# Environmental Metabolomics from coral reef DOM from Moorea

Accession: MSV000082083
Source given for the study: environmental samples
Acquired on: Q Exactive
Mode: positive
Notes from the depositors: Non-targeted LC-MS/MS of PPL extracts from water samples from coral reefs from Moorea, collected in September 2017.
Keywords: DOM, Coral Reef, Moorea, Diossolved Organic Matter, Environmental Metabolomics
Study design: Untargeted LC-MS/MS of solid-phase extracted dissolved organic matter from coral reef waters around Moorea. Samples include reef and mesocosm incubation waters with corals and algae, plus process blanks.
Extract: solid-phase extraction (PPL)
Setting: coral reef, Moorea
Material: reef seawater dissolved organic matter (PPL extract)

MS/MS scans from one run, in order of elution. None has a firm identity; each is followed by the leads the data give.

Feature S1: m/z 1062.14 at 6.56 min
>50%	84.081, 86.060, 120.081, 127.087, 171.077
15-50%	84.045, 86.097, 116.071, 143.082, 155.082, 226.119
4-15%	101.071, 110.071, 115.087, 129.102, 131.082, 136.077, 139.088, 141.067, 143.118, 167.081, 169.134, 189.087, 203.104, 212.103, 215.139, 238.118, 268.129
Low-mass fragments fit 171.077 C7H11N2O3+, 169.134 C9H17N2O+, 167.081 C8H11N2O2+, 155.082 C7H11N2O2+, 143.118 C7H15N2O+, 143.082 C6H11N2O2+, 141.067 C6H9N2O2+, 131.082 C5H11N2O2+, 127.087 C6H11N2O+, 120.081 C8H10N+, 116.071 C5H10NO2+, 115.087 C5H11N2O+, 110.071 C5H8N3+, 101.071 C4H9N2O+, 86.097 C5H12N+, 86.060 C4H8NO+, 84.081 C5H10N+, 84.045 C4H6NO+. Commonly read as 120.081 (phenylalanine immonium), 86.097 (leucine or isoleucine immonium), 84.081 (lysine or pipecolate immonium), though other structures fit.

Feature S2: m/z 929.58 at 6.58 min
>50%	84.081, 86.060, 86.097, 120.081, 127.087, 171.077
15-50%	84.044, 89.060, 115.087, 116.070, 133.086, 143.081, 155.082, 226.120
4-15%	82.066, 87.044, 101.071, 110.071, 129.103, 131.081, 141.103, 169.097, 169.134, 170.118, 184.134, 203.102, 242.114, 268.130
Low-mass fragments fit 171.077 C7H11N2O3+, 170.118 C9H16NO2+, 169.134 C9H17N2O+, 169.097 C8H13N2O2+, 155.082 C7H11N2O2+, 143.081 C6H11N2O2+, 141.103 C7H13N2O+, 133.086 C6H13O3+, 131.081 C5H11N2O2+, 129.103 C6H13N2O+, 127.087 C6H11N2O+, 120.081 C8H10N+, 116.070 C5H10NO2+, 115.087 C5H11N2O+, 110.071 C5H8N3+, 101.071 C4H9N2O+, 89.060 C4H9O2+, 86.097 C5H12N+, 86.060 C4H8NO+, 84.081 C5H10N+, 84.044 C4H6NO+, 82.066 C5H8N+. Commonly read as 133.086 (polyethylene glycol unit), 120.081 (phenylalanine immonium), 89.060 (polyethylene glycol unit), though other structures fit.

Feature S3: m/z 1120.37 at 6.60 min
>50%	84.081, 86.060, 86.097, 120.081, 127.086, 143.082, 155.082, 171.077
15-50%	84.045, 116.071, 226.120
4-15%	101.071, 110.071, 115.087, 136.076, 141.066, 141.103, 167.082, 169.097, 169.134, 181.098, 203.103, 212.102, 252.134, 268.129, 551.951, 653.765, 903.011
Low-mass fragments fit 171.077 C7H11N2O3+, 169.134 C9H17N2O+, 169.097 C8H13N2O2+, 167.082 C8H11N2O2+, 155.082 C7H11N2O2+, 143.082 C6H11N2O2+, 141.103 C7H13N2O+, 141.066 C6H9N2O2+, 136.076 C8H10NO+, 120.081 C8H10N+, 116.071 C5H10NO2+, 115.087 C5H11N2O+, 110.071 C5H8N3+, 101.071 C4H9N2O+, 86.097 C5H12N+, 86.060 C4H8NO+, 84.081 C5H10N+, 84.045 C4H6NO+. Commonly read as 120.081 (phenylalanine immonium), 86.097 (leucine or isoleucine immonium), 84.081 (lysine or pipecolate immonium), though other structures fit.

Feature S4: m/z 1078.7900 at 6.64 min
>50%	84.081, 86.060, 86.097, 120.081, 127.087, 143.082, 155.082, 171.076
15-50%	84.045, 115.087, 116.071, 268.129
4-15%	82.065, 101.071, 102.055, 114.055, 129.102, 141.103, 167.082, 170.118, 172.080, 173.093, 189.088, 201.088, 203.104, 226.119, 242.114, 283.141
Low-mass fragments fit 171.076 C7H11N2O3+, 170.118 C9H16NO2+, 167.082 C8H11N2O2+, 155.082 C7H11N2O2+, 143.082 C6H11N2O2+, 141.103 C7H13N2O+, 129.102 C6H13N2O+, 127.087 C6H11N2O+, 120.081 C8H10N+, 116.071 C5H10NO2+, 115.087 C5H11N2O+, 114.055 C5H8NO2+, 102.055 C4H8NO2+, 101.071 C4H9N2O+, 86.097 C5H12N+, 86.060 C4H8NO+, 84.081 C5H10N+, 84.045 C4H6NO+, 82.065 C5H8N+. Commonly read as 120.081 (phenylalanine immonium), 86.097 (leucine or isoleucine immonium), 84.081 (lysine or pipecolate immonium), though other structures fit.

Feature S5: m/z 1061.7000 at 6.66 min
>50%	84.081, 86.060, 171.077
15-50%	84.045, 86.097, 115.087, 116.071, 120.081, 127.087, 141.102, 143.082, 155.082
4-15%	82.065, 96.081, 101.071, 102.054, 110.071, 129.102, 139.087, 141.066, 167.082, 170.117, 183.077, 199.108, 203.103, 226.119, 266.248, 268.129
Low-mass fragments fit 171.077 C7H11N2O3+, 167.082 C8H11N2O2+, 155.082 C7H11N2O2+, 143.082 C6H11N2O2+, 141.102 C7H13N2O+, 141.066 C6H9N2O2+, 139.087 C7H11N2O+, 127.087 C6H11N2O+, 120.081 C8H10N+, 116.071 C5H10NO2+, 115.087 C5H11N2O+, 110.071 C5H8N3+, 101.071 C4H9N2O+, 96.081 C6H10N+, 86.097 C5H12N+, 86.060 C4H8NO+, 84.081 C5H10N+, 84.045 C4H6NO+, 82.065 C5H8N+. Commonly read as 120.081 (phenylalanine immonium), 86.097 (leucine or isoleucine immonium), 84.081 (lysine or pipecolate immonium), though other structures fit.

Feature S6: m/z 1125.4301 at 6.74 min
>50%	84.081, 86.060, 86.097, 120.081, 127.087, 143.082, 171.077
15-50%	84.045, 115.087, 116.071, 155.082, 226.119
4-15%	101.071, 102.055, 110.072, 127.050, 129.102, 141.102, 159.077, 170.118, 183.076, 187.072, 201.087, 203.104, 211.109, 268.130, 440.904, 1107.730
Low-mass fragments fit 171.077 C7H11N2O3+, 170.118 C9H16NO2+, 159.077 C6H11N2O3+, 155.082 C7H11N2O2+, 143.082 C6H11N2O2+, 129.102 C6H13N2O+, 127.087 C6H11N2O+, 127.050 C5H7N2O2+, 120.081 C8H10N+, 116.071 C5H10NO2+, 115.087 C5H11N2O+, 110.072 C5H8N3+, 102.055 C4H8NO2+, 101.071 C4H9N2O+, 86.097 C5H12N+, 86.060 C4H8NO+, 84.081 C5H10N+, 84.045 C4H6NO+. Commonly read as 120.081 (phenylalanine immonium), 86.097 (leucine or isoleucine immonium), 84.081 (lysine or pipecolate immonium), though other structures fit.

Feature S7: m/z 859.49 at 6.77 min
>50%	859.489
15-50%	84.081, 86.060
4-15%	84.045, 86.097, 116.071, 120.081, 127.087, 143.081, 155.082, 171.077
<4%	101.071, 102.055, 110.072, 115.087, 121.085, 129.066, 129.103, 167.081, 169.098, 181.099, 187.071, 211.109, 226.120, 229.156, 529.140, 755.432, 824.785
Low-mass fragments fit 171.077 C7H11N2O3+, 169.098 C8H13N2O2+, 155.082 C7H11N2O2+, 143.081 C6H11N2O2+, 129.103 C6H13N2O+, 129.066 C5H9N2O2+, 127.087 C6H11N2O+, 120.081 C8H10N+, 116.071 C5H10NO2+, 115.087 C5H11N2O+, 110.072 C5H8N3+, 102.055 C4H8NO2+, 101.071 C4H9N2O+, 86.097 C5H12N+, 86.060 C4H8NO+, 84.081 C5H10N+, 84.045 C4H6NO+. Commonly read as 120.081 (phenylalanine immonium), 86.097 (leucine or isoleucine immonium), 84.081 (lysine or pipecolate immonium), though other structures fit.

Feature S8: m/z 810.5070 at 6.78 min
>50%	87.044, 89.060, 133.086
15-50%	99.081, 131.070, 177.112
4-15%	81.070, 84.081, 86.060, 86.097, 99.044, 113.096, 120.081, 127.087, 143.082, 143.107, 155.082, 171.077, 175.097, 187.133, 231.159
Low-mass fragments fit 171.077 C7H11N2O3+, 143.107 C8H15O2+, 133.086 C6H13O3+, 131.070 C6H11O3+, 120.081 C8H10N+, 99.081 C6H11O+, 99.044 C5H7O2+, 89.060 C4H9O2+, 87.044 C4H7O2+, 86.097 C5H12N+, 86.060 C4H8NO+, 84.081 C5H10N+, 81.070 C6H9+. Commonly read as 133.086 (polyethylene glycol unit), 89.060 (polyethylene glycol unit), though other structures fit.

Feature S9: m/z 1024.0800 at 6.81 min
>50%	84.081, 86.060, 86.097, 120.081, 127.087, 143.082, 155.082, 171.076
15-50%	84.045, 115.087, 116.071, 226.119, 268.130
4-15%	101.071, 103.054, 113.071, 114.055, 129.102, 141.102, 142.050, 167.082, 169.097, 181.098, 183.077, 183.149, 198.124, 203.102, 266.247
Low-mass fragments fit 171.076 C7H11N2O3+, 169.097 C8H13N2O2+, 167.082 C8H11N2O2+, 155.082 C7H11N2O2+, 143.082 C6H11N2O2+, 142.050 C6H8NO3+, 141.102 C7H13N2O+, 129.102 C6H13N2O+, 127.087 C6H11N2O+, 120.081 C8H10N+, 116.071 C5H10NO2+, 115.087 C5H11N2O+, 114.055 C5H8NO2+, 113.071 C5H9N2O+, 103.054 C8H7+, 101.071 C4H9N2O+, 86.097 C5H12N+, 86.060 C4H8NO+, 84.081 C5H10N+, 84.045 C4H6NO+. Commonly read as 120.081 (phenylalanine immonium), 86.097 (leucine or isoleucine immonium), 84.081 (lysine or pipecolate immonium), though other structures fit.

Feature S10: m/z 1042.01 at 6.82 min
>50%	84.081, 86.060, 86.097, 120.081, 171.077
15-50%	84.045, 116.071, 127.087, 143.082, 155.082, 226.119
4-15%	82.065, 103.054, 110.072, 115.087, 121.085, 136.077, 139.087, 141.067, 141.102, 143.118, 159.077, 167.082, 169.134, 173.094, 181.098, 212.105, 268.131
Low-mass fragments fit 171.077 C7H11N2O3+, 169.134 C9H17N2O+, 167.082 C8H11N2O2+, 155.082 C7H11N2O2+, 143.118 C7H15N2O+, 143.082 C6H11N2O2+, 141.102 C7H13N2O+, 141.067 C6H9N2O2+, 139.087 C7H11N2O+, 127.087 C6H11N2O+, 120.081 C8H10N+, 116.071 C5H10NO2+, 115.087 C5H11N2O+, 110.072 C5H8N3+, 103.054 C8H7+, 86.097 C5H12N+, 86.060 C4H8NO+, 84.081 C5H10N+, 84.045 C4H6NO+, 82.065 C5H8N+. Commonly read as 120.081 (phenylalanine immonium), 86.097 (leucine or isoleucine immonium), 84.081 (lysine or pipecolate immonium), though other structures fit.

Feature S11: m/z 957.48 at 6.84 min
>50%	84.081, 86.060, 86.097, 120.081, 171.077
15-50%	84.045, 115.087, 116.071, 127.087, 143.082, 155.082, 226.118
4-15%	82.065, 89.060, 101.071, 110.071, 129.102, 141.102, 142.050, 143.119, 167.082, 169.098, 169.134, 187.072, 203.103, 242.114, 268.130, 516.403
Low-mass fragments fit 171.077 C7H11N2O3+, 169.134 C9H17N2O+, 169.098 C8H13N2O2+, 167.082 C8H11N2O2+, 155.082 C7H11N2O2+, 143.119 C7H15N2O+, 143.082 C6H11N2O2+, 142.050 C6H8NO3+, 141.102 C7H13N2O+, 129.102 C6H13N2O+, 127.087 C6H11N2O+, 120.081 C8H10N+, 116.071 C5H10NO2+, 115.087 C5H11N2O+, 110.071 C5H8N3+, 101.071 C4H9N2O+, 89.060 C4H9O2+, 86.097 C5H12N+, 86.060 C4H8NO+, 84.081 C5H10N+, 84.045 C4H6NO+, 82.065 C5H8N+. Commonly read as 120.081 (phenylalanine immonium), 86.097 (leucine or isoleucine immonium), 84.081 (lysine or pipecolate immonium), though other structures fit.

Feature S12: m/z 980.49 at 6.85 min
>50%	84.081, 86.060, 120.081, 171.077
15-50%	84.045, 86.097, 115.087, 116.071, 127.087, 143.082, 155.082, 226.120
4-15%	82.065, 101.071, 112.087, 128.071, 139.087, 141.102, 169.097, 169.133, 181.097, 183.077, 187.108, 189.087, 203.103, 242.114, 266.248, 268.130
Low-mass fragments fit 171.077 C7H11N2O3+, 155.082 C7H11N2O2+, 143.082 C6H11N2O2+, 141.102 C7H13N2O+, 139.087 C7H11N2O+, 128.071 C6H10NO2+, 127.087 C6H11N2O+, 120.081 C8H10N+, 116.071 C5H10NO2+, 115.087 C5H11N2O+, 112.087 C5H10N3+, 101.071 C4H9N2O+, 86.097 C5H12N+, 86.060 C4H8NO+, 84.081 C5H10N+, 84.045 C4H6NO+, 82.065 C5H8N+. Commonly read as 120.081 (phenylalanine immonium), 86.097 (leucine or isoleucine immonium), 84.081 (lysine or pipecolate immonium), though other structures fit.

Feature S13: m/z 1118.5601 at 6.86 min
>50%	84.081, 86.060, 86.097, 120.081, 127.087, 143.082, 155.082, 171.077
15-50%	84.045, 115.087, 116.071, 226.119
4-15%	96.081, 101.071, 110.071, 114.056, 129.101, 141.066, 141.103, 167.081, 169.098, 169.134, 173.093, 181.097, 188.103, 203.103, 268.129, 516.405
Low-mass fragments fit 171.077 C7H11N2O3+, 169.134 C9H17N2O+, 155.082 C7H11N2O2+, 143.082 C6H11N2O2+, 141.103 C7H13N2O+, 141.066 C6H9N2O2+, 127.087 C6H11N2O+, 120.081 C8H10N+, 116.071 C5H10NO2+, 115.087 C5H11N2O+, 110.071 C5H8N3+, 101.071 C4H9N2O+, 96.081 C6H10N+, 86.097 C5H12N+, 86.060 C4H8NO+, 84.081 C5H10N+, 84.045 C4H6NO+. Commonly read as 120.081 (phenylalanine immonium), 86.097 (leucine or isoleucine immonium), 84.081 (lysine or pipecolate immonium), though other structures fit.

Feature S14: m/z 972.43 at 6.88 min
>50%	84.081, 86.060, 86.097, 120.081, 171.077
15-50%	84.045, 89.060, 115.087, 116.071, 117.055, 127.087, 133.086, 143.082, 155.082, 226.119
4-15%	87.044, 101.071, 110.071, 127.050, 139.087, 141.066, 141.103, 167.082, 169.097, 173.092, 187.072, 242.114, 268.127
Low-mass fragments fit 173.092 C7H13N2O3+, 171.077 C7H11N2O3+, 167.082 C8H11N2O2+, 155.082 C7H11N2O2+, 143.082 C6H11N2O2+, 141.103 C7H13N2O+, 141.066 C6H9N2O2+, 139.087 C7H11N2O+, 133.086 C6H13O3+, 127.087 C6H11N2O+, 127.050 C5H7N2O2+, 120.081 C8H10N+, 117.055 C5H9O3+, 116.071 C5H10NO2+, 115.087 C5H11N2O+, 110.071 C5H8N3+, 101.071 C4H9N2O+, 89.060 C4H9O2+, 87.044 C4H7O2+, 86.097 C5H12N+, 86.060 C4H8NO+, 84.081 C5H10N+, 84.045 C4H6NO+. Commonly read as 133.086 (polyethylene glycol unit), 120.081 (phenylalanine immonium), 89.060 (polyethylene glycol unit), though other structures fit.

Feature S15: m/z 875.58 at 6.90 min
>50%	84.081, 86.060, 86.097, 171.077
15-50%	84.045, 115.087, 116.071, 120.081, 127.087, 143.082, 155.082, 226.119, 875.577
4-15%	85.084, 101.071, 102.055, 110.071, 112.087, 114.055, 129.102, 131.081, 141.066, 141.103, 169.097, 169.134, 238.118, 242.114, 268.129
Low-mass fragments fit 171.077 C7H11N2O3+, 155.082 C7H11N2O2+, 143.082 C6H11N2O2+, 141.103 C7H13N2O+, 129.102 C6H13N2O+, 127.087 C6H11N2O+, 120.081 C8H10N+, 116.071 C5H10NO2+, 115.087 C5H11N2O+, 112.087 C5H10N3+, 110.071 C5H8N3+, 86.097 C5H12N+, 86.060 C4H8NO+, 84.081 C5H10N+, 84.045 C4H6NO+. Commonly read as 120.081 (phenylalanine immonium), 86.097 (leucine or isoleucine immonium), 84.081 (lysine or pipecolate immonium), though other structures fit.

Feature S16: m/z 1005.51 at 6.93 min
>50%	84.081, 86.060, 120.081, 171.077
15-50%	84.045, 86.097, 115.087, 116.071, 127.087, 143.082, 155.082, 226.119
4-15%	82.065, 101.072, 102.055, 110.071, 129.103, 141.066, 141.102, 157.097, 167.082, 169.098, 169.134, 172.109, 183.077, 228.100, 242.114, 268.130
Low-mass fragments fit 171.077 C7H11N2O3+, 167.082 C8H11N2O2+, 155.082 C7H11N2O2+, 143.082 C6H11N2O2+, 141.102 C7H13N2O+, 141.066 C6H9N2O2+, 127.087 C6H11N2O+, 120.081 C8H10N+, 116.071 C5H10NO2+, 115.087 C5H11N2O+, 110.071 C5H8N3+, 86.097 C5H12N+, 86.060 C4H8NO+, 84.081 C5H10N+, 84.045 C4H6NO+, 82.065 C5H8N+. Commonly read as 120.081 (phenylalanine immonium), 86.097 (leucine or isoleucine immonium), 84.081 (lysine or pipecolate immonium), though other structures fit.

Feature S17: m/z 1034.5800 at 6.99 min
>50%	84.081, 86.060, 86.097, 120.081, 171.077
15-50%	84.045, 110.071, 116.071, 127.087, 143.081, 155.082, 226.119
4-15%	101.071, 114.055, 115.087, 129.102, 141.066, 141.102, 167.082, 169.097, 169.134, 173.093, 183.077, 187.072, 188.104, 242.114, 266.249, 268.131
Low-mass fragments fit 171.077 C7H11N2O3+, 169.134 C9H17N2O+, 169.097 C8H13N2O2+, 167.082 C8H11N2O2+, 155.082 C7H11N2O2+, 143.081 C6H11N2O2+, 141.102 C7H13N2O+, 141.066 C6H9N2O2+, 129.102 C6H13N2O+, 127.087 C6H11N2O+, 120.081 C8H10N+, 116.071 C5H10NO2+, 115.087 C5H11N2O+, 114.055 C5H8NO2+, 110.071 C5H8N3+, 101.071 C4H9N2O+, 86.097 C5H12N+, 86.060 C4H8NO+, 84.081 C5H10N+, 84.045 C4H6NO+. Commonly read as 120.081 (phenylalanine immonium), 110.071 (histidine immonium), 86.097 (leucine or isoleucine immonium), though other structures fit.

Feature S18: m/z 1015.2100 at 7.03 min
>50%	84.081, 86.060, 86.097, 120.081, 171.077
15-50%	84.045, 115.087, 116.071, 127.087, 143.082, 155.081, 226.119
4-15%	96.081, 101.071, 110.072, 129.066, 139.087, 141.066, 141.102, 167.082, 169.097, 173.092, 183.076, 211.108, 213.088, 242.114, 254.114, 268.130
Low-mass fragments fit 173.092 C7H13N2O3+, 171.077 C7H11N2O3+, 169.097 C8H13N2O2+, 167.082 C8H11N2O2+, 155.081 C7H11N2O2+, 143.082 C6H11N2O2+, 141.102 C7H13N2O+, 141.066 C6H9N2O2+, 139.087 C7H11N2O+, 129.066 C5H9N2O2+, 127.087 C6H11N2O+, 120.081 C8H10N+, 116.071 C5H10NO2+, 115.087 C5H11N2O+, 110.072 C5H8N3+, 101.071 C4H9N2O+, 96.081 C6H10N+, 86.097 C5H12N+, 86.060 C4H8NO+, 84.081 C5H10N+, 84.045 C4H6NO+. Commonly read as 120.081 (phenylalanine immonium), 86.097 (leucine or isoleucine immonium), 84.081 (lysine or pipecolate immonium), though other structures fit.

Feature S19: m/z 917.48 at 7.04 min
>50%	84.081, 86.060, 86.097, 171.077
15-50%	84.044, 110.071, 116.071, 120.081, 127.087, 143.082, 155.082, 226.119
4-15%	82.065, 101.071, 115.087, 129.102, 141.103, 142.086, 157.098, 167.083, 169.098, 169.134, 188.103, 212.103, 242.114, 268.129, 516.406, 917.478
Low-mass fragments fit 171.077 C7H11N2O3+, 169.134 C9H17N2O+, 169.098 C8H13N2O2+, 157.098 C7H13N2O2+, 155.082 C7H11N2O2+, 143.082 C6H11N2O2+, 141.103 C7H13N2O+, 129.102 C6H13N2O+, 127.087 C6H11N2O+, 120.081 C8H10N+, 116.071 C5H10NO2+, 115.087 C5H11N2O+, 110.071 C5H8N3+, 86.097 C5H12N+, 86.060 C4H8NO+, 84.081 C5H10N+, 84.044 C4H6NO+. Commonly read as 120.081 (phenylalanine immonium), 110.071 (histidine immonium), 86.097 (leucine or isoleucine immonium), though other structures fit.
